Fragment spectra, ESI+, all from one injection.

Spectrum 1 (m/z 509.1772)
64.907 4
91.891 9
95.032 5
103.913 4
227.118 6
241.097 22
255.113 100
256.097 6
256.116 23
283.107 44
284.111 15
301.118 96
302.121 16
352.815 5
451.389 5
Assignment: Candidate ion formulas, none certain: C23H29N2O11+ 0.24; C24H33N2O6S2+ 0.10. Eluted at 178 s.

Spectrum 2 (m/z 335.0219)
162.055 16
229.097 4
242.101 4
255.065 100 C15H11O4+ (loss of SO3)
256.068 18
271.107 7
284.111 6
299.102 3
318.097 4
335.022 13 C15H11O7S+ (precursor)
Assignment: C15H11O7S+; most likely C15H10O7S as [M+H]+. No structure assigned. This scan alone may not settle the call. Eluted at 181 s.

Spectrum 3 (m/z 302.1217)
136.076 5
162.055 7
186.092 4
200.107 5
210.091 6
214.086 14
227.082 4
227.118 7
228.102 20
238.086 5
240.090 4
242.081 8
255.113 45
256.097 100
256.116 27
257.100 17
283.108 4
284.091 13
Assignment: Precursor loses CH2O2 to 256.116. Small ions: 136.076 C8H10NO+. Eluted at 191 s.

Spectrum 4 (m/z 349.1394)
90.977 6
128.908 4
138.940 4
168.028 4
229.097 44 C13H13N2O2+
230.101 4
243.113 7 C14H15N2O2+
247.108 4 C13H15N2O3+
257.092 21 C14H13N2O3+ (loss of C3H8O3)
269.128 5 C16H17N2O2+ (loss of CH4O4)
271.107 100 C15H15N2O3+ (loss of C2H6O3)
272.111 23
285.305 4
289.118 15 C15H17N2O4+ (loss of C2H4O2)
299.102 46 C16H15N2O4+ (loss of CH6O2)
300.106 10
317.113 24 C16H17N2O5+ (loss of CH4O)
328.340 4
Assignment: C17H21N2O6+; most likely C17H20N2O6 as [M+H]+. No structure assigned. Eluted at 196 s.

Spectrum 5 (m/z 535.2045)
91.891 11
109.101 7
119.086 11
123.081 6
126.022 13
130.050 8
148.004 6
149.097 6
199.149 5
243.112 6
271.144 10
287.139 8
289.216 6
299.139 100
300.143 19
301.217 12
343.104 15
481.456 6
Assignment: Small ions: 149.097 C10H13O+, 130.050 C5H8NO3+, 123.081 C8H11O+, 119.086 C9H11+, 109.101 C8H13+. Eluted at 198 s.

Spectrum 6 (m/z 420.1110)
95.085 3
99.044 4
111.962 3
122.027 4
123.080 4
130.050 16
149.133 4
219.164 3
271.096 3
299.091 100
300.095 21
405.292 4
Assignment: Small ions: 130.050 C5H8NO3+. Candidate ion formulas, none certain: C20H22NO7S+ 0.47. Eluted at 198 s.

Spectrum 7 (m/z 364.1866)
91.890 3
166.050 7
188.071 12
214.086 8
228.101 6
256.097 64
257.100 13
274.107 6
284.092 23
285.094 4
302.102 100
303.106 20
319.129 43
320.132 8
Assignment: Best ion formula, uncertain: C18H26N3O5+. This ion alone may not settle the call. Some main peaks are unassigned, so the spectrum may be mixed. Eluted at 199 s.

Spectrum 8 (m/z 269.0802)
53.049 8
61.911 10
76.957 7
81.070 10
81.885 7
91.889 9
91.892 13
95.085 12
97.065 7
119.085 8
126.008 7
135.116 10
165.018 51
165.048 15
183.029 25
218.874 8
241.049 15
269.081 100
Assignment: Precursor loses C2H4 to 241.049. Small ions: 119.085 C9H11+, 97.065 C6H9O+, 95.085 C7H11+, 81.070 C6H9+. Eluted at 220 s.

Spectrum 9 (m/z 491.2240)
69.070 6 C5H9+
70.029 5 C3H4NO+
81.070 6 C6H9+
85.028 11 C4H5O2+
88.039 100 C3H6NO2+
91.890 5
95.085 4 C7H11+
119.086 8 C9H11+
120.011 8 C3H6NO2S+
121.101 4
130.050 8 C5H8NO3+
133.101 4 C10H13+
153.999 5 C3H8NO2S2+
187.148 4 C14H19+
189.164 4 C14H21+
288.922 9
315.123 5 C19H23S2+
402.176 14 C19H32NO4S2+ (loss of C3H7NO2)
Assignment: C22H39N2O6S2+; most likely C22H38N2O6S2 as [M+H]+. No structure assigned. Eluted at 223 s.

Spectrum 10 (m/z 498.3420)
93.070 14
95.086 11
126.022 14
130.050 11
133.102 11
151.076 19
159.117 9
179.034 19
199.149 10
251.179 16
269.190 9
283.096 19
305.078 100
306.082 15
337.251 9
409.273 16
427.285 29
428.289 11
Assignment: Best ion formula, uncertain: C27H48NO7+. Eluted at 224 s.

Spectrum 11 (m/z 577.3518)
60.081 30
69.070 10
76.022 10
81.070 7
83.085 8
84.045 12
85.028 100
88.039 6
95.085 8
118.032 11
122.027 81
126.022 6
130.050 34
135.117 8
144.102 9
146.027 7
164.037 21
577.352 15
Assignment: Small ions: 144.102 C7H14NO2+, 135.117 C10H15+, 130.050 C5H8NO3+, 95.085 C7H11+, 88.039 C3H6NO2+, 85.028 C4H5O2+, 84.045 C4H6NO+, 83.085 C6H11+, 81.070 C6H9+, 69.070 C5H9+, 60.081 C3H10N+. Often a marker: 85.028 (the acylcarnitine marker); isomers are possible. Eluted at 225 s.

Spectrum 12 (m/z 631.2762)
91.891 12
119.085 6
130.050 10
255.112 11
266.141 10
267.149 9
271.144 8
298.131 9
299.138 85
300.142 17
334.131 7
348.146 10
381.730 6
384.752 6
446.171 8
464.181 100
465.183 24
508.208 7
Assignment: Small ions: 130.050 C5H8NO3+, 119.085 C9H11+. Eluted at 229 s.

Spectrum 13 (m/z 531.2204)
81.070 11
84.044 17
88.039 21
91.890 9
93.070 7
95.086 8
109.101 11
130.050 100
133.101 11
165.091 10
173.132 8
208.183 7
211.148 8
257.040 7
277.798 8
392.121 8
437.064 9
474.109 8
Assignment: Small ions: 173.132 C13H17+, 133.101 C10H13+, 130.050 C5H8NO3+, 109.101 C8H13+, 95.086 C7H11+, 93.070 C7H9+, 88.039 C3H6NO2+, 84.044 C4H6NO+, 81.070 C6H9+. Often a marker: 84.044 (glutamate or glutamine fragment); isomers are possible. Eluted at 232 s.

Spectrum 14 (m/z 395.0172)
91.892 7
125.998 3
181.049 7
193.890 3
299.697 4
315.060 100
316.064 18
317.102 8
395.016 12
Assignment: Precursor loses SO3 to 315.060. Candidate ion formulas, none certain: C15H11N2O9S+ 0.39. Eluted at 247 s.

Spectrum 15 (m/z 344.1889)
57.070 12 C4H9+
71.086 18 C5H11+
81.070 24 C6H9+
88.039 20 C3H6NO2+
95.086 21 C7H11+
137.133 11 C10H17+
139.021 11 C7H7OS+
155.143 39 C10H19O+
222.185 100 C14H24NO+
223.169 35 C14H23O2+
223.188 15
239.146 84 C14H23OS+
240.149 12
240.196 22 C14H26NO2+
258.151 16
280.173 28 C16H26NOS+ (loss of CH2O2 + H2O)
326.178 13 C17H28NO3S+ (loss of H2O)
344.189 77 C17H30NO4S+ (precursor)
Assignment: C17H30NO4S+; most likely C17H29NO4S as [M+H]+. No structure assigned. Eluted at 248 s.

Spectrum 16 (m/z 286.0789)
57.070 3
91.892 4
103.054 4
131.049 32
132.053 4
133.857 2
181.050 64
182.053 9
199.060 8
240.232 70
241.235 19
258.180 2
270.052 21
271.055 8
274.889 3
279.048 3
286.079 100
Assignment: Best ion formula, uncertain: C16H13O5+. The selected precursor is its M+1 isotope peak. Eluted at 253 s.

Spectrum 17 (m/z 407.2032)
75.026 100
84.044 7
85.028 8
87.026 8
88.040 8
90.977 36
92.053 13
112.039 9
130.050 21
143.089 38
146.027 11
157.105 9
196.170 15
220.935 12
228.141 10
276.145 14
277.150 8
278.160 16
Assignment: Precursor loses C5H7NO3 to 278.160. Small ions: 130.050 C5H8NO3+, 112.039 C5H6NO2+, 88.040 C3H6NO2+, 85.028 C4H5O2+, 84.044 C4H6NO+. Eluted at 258 s.

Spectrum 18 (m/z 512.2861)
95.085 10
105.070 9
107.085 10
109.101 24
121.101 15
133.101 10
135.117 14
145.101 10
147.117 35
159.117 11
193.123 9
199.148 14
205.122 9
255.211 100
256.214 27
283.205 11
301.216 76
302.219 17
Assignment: Small ions: 159.117 C12H15+, 147.117 C11H15+, 145.101 C11H13+, 135.117 C10H15+, 133.101 C10H13+, 121.101 C9H13+, 109.101 C8H13+, 107.085 C8H11+, 105.070 C8H9+, 95.085 C7H11+. Eluted at 265 s.

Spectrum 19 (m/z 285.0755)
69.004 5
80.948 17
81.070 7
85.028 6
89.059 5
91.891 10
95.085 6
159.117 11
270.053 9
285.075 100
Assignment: C16H13O5+; most likely C16H12O5 as [M+H]+. No structure assigned. Eluted at 270 s.

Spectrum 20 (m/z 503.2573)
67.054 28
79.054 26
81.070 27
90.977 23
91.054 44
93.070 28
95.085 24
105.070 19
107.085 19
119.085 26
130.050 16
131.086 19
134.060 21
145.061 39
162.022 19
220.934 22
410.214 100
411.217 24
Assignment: Candidate ion formulas, none certain: C27H39N2O5S+ 0.73. If C27H39N2O5S+: fragment formulas: 410.214 C25H32NO2S+, 162.022 C5H8NO3S+, 145.061 C5H9N2O3+, 134.060 C8H8NO+, 131.086 C10H11+, 130.050 C5H8NO3+, 119.085 C9H11+, 107.085 C8H11+, 105.070 C8H9+, 95.085 C7H11+, 93.070 C7H9+, 91.054 C7H7+, 81.070 C6H9+, 79.054 C6H7+, 67.054 C5H7+. Eluted at 280 s.

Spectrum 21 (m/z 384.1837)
62.085 5
84.044 26 C4H6NO+
85.028 19 C4H5O2+
90.977 13
95.085 11 C7H11+
115.033 6
123.869 7
130.050 100 C5H8NO3+
131.053 9
162.022 17 C5H8NO3S+
172.105 6
245.190 6 C17H25O+
315.722 7
328.158 7 C16H26NO4S+ (loss of C3H4O)
352.796 7
Assignment: Best ion formula, uncertain: C19H30NO5S+. Eluted at 282 s.

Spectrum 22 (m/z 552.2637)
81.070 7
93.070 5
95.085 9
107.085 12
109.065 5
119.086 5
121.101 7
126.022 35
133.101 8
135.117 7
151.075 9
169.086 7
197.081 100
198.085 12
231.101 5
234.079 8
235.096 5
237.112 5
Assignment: Small ions: 135.117 C10H15+, 133.101 C10H13+, 121.101 C9H13+, 119.086 C9H11+, 109.065 C7H9O+, 107.085 C8H11+, 95.085 C7H11+, 93.070 C7H9+, 81.070 C6H9+. Eluted at 293 s.

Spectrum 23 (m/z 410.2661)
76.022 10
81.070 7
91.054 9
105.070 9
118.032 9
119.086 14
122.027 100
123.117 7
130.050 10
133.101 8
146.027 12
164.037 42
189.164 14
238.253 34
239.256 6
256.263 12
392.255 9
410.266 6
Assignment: Small ions: 133.101 C10H13+, 130.050 C5H8NO3+, 123.117 C9H15+, 119.086 C9H11+, 105.070 C8H9+, 91.054 C7H7+, 81.070 C6H9+. Eluted at 294 s.

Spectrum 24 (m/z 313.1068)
50.939 4
63.957 4
83.066 5
87.124 4
90.977 11
91.891 12
140.165 5
149.060 6 C9H9O2+
170.947 5
174.900 10
192.912 6
209.045 100 C10H9O5+
210.048 11
230.889 7
248.900 16
313.107 11 C18H17O5+ (precursor)
Assignment: Best ion formula, uncertain: C18H17O5+. Eluted at 296 s.
Candidates for C18H16O5 [M+H]+, with the chance of each: 6-formyl-8-methyl-7-O-methylpinocembrin, COc1c(C)c2c(c(O)c1C=O)C(=O)CC(c1ccccc1)O2: 6% | 5,7-Dimethoxy-8-formylflavanone, COc1cc(OC)c2c(c1C=O)OC(c1ccccc1)CC2=O: 4% | COc1c(C)c(O)c(C=O)c(O)c1C(=O)C=Cc1ccccc1: 3% | other: 87%

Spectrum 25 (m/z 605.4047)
54.957 5
55.055 5 C4H7+
69.070 7 C5H9+
90.977 6
91.891 10
165.091 100 C10H13O2+
166.094 7
264.269 10
290.038 5
353.396 5
367.996 5
368.140 6
452.306 7
Assignment: Best ion formula, uncertain: C35H57O8+. Class: Prenol lipids. Eluted at 297 s.

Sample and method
Organism or sample type: Mus sp.
Instrument: Q Exactive
Sample metadata: material: large intestine lumen contents
Data set: Mice GI lumen contents
MassIVE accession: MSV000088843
